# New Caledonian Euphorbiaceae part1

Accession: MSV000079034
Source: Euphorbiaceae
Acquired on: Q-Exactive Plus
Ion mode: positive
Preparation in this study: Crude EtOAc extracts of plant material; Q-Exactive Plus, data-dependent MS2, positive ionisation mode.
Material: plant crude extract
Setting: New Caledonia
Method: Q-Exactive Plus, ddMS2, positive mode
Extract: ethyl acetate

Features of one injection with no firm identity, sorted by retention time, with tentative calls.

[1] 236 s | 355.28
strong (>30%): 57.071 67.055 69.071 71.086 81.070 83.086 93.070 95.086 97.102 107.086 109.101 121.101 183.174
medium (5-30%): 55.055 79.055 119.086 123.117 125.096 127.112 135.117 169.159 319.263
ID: Low-mass fragments fit 119.086 C9H11+, 109.101 C8H13+, 107.086 C8H11+, 97.102 C7H13+, 95.086 C7H11+, 93.070 C7H9+, 83.086 C6H11+, 81.070 C6H9+, 79.055 C6H7+, 71.086 C5H11+, 69.071 C5H9+, 67.055 C5H7+, 57.071 C4H9+, 55.055 C4H7+. No formula scored well. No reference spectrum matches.

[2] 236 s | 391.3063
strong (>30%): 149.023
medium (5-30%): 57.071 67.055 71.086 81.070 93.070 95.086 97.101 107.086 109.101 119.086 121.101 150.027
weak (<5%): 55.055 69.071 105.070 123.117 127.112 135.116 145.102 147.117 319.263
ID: Low-mass fragments fit 119.086 C9H11+, 109.101 C8H13+, 107.086 C8H11+, 97.101 C7H13+, 95.086 C7H11+, 93.070 C7H9+, 81.070 C6H9+, 71.086 C5H11+, 67.055 C5H7+, 57.071 C4H9+. No formula scored well. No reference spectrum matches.

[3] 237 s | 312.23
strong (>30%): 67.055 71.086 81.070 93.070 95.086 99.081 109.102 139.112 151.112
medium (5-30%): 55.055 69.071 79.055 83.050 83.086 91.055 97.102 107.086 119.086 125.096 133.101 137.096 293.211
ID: Low-mass fragments fit 119.086 C9H11+, 109.102 C8H13+, 107.086 C8H11+, 97.102 C7H13+, 95.086 C7H11+, 93.070 C7H9+, 91.055 C7H7+, 83.086 C6H11+, 81.070 C6H9+, 79.055 C6H7+, 71.086 C5H11+, 69.071 C5H9+, 67.055 C5H7+, 55.055 C4H7+. Possible markers: 91.055 (benzyl or tropylium). No formula scored well. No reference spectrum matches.

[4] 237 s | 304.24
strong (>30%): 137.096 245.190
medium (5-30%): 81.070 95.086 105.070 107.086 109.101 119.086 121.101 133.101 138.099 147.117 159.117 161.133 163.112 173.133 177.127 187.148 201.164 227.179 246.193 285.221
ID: Low-mass fragments fit 161.133 C12H17+, 119.086 C9H11+, 109.101 C8H13+, 107.086 C8H11+, 105.070 C8H9+, 95.086 C7H11+, 81.070 C6H9+. No formula scored well. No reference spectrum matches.

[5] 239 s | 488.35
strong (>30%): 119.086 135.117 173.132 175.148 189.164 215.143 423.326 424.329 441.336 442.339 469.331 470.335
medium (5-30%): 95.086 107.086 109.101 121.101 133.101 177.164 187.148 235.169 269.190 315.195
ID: C30H47O5+; most likely C30H46O5 as [M+H]+. No structure assigned. The selected precursor is its M+1 isotope peak. (p = 0.91)

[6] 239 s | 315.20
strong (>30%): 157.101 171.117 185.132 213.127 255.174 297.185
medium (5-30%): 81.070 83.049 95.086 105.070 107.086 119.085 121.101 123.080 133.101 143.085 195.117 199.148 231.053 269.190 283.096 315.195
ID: Reads as calcium adduct ion (CaC16H34NCl+). (p = 0.54)

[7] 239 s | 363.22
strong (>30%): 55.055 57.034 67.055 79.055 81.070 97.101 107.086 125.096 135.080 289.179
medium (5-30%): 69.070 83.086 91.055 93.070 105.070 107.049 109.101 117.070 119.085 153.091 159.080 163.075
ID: Low-mass fragments fit 117.070 C9H9+, 109.101 C8H13+, 107.086 C8H11+, 105.070 C8H9+, 97.101 C7H13+, 93.070 C7H9+, 91.055 C7H7+, 83.086 C6H11+, 81.070 C6H9+, 79.055 C6H7+, 69.070 C5H9+, 67.055 C5H7+, 57.034 C3H5O+, 55.055 C4H7+. Possible markers: 91.055 (benzyl or tropylium). No formula scored well. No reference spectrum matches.

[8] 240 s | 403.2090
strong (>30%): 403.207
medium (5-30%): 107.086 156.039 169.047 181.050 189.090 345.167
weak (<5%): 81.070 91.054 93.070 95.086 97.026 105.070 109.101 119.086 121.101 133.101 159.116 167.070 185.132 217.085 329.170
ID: Low-mass fragments fit 119.086 C9H11+, 109.101 C8H13+, 107.086 C8H11+, 105.070 C8H9+, 95.086 C7H11+, 93.070 C7H9+, 91.054 C7H7+, 81.070 C6H9+. No formula scored well. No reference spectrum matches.

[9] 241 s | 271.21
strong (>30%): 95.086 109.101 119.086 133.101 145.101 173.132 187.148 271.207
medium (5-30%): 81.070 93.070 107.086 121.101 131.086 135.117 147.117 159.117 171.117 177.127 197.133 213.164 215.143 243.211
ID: Low-mass fragments fit 109.101 C8H13+, 95.086 C7H11+, 81.070 C6H9+. No formula scored well. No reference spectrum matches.

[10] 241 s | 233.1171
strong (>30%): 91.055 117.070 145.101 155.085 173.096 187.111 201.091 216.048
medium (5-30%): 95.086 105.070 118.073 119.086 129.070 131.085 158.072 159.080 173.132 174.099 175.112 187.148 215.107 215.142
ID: Low-mass fragments fit 119.086 C9H11+, 117.070 C9H9+, 105.070 C8H9+, 95.086 C7H11+, 91.055 C7H7+. Possible markers: 91.055 (benzyl or tropylium). No formula scored well. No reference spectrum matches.

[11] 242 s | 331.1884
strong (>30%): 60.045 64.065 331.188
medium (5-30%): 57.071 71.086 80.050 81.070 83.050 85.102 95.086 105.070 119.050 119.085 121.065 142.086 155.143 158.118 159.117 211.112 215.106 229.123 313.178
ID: Low-mass fragments fit 105.070 C8H9+, 95.086 C7H11+, 85.102 C6H13+, 81.070 C6H9+, 80.050 C5H6N+, 71.086 C5H11+, 60.045 C2H6NO+, 57.071 C4H9+. No formula scored well. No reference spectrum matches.

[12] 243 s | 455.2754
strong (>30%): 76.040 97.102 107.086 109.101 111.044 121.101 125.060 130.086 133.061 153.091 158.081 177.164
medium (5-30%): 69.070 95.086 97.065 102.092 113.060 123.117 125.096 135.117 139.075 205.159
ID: Low-mass fragments fit 109.101 C8H13+, 107.086 C8H11+, 97.102 C7H13+, 95.086 C7H11+, 76.040 C2H6NO2+, 69.070 C5H9+. No formula scored well. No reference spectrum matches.

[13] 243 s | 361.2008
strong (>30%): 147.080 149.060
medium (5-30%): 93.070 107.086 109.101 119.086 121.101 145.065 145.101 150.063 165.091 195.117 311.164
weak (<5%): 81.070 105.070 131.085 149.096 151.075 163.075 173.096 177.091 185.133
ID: Low-mass fragments fit 119.086 C9H11+, 109.101 C8H13+, 107.086 C8H11+, 93.070 C7H9+. No formula scored well. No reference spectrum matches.

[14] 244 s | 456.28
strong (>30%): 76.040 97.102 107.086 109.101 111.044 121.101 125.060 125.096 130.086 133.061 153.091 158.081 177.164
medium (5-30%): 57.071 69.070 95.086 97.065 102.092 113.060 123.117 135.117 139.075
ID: Low-mass fragments fit 109.101 C8H13+, 107.086 C8H11+, 97.102 C7H13+, 95.086 C7H11+, 76.040 C2H6NO2+, 69.070 C5H9+, 57.071 C4H9+. No formula scored well. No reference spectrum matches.

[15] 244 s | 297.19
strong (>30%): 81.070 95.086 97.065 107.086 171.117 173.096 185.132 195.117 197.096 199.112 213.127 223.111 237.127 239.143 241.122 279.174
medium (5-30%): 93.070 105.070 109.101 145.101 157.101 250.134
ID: Low-mass fragments fit 109.101 C8H13+, 107.086 C8H11+, 105.070 C8H9+, 95.086 C7H11+, 93.070 C7H9+, 81.070 C6H9+. No formula scored well. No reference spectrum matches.

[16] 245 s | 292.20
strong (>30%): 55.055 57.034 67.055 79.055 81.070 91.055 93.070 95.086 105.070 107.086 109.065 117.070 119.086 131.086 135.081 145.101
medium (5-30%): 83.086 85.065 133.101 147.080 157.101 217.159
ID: Ion formula C18H27O3+; adduct and structure open. The selected precursor is its M+1 isotope peak. (p = 0.91)

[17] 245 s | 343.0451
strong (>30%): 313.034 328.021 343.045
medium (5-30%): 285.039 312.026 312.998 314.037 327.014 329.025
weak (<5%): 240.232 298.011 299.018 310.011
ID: No formula scored well. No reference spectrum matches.

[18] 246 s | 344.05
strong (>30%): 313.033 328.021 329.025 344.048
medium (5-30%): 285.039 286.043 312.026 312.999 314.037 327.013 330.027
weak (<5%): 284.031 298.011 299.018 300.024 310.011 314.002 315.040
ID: C17H11O8+; most likely C17H10O8 as [M+H]+. No structure assigned. The selected precursor is its M+1 isotope peak. (p = 0.77)

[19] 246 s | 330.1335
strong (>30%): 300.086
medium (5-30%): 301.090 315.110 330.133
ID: No formula scored well. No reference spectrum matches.

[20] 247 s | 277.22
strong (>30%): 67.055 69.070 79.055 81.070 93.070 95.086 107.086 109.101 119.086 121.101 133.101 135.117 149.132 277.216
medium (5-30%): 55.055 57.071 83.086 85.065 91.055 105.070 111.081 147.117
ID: Low-mass fragments fit 69.070 C5H9+, 67.055 C5H7+, 57.071 C4H9+, 55.055 C4H7+. No formula scored well. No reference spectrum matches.

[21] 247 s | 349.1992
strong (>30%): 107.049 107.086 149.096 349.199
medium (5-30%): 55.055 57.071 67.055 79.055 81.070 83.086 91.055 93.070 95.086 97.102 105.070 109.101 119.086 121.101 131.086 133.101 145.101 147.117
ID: Low-mass fragments fit 131.086 C10H11+, 119.086 C9H11+, 109.101 C8H13+, 107.086 C8H11+, 105.070 C8H9+, 97.102 C7H13+, 95.086 C7H11+, 93.070 C7H9+, 91.055 C7H7+, 83.086 C6H11+, 81.070 C6H9+, 79.055 C6H7+, 67.055 C5H7+, 57.071 C4H9+, 55.055 C4H7+. Possible markers: 91.055 (benzyl or tropylium). No formula scored well. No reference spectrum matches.

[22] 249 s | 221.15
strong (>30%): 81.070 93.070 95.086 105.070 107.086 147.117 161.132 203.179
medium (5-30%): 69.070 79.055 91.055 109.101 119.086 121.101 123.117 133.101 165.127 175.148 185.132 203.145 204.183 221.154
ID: Low-mass fragments fit 109.101 C8H13+, 95.086 C7H11+, 81.070 C6H9+, 69.070 C5H9+. No formula scored well. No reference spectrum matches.
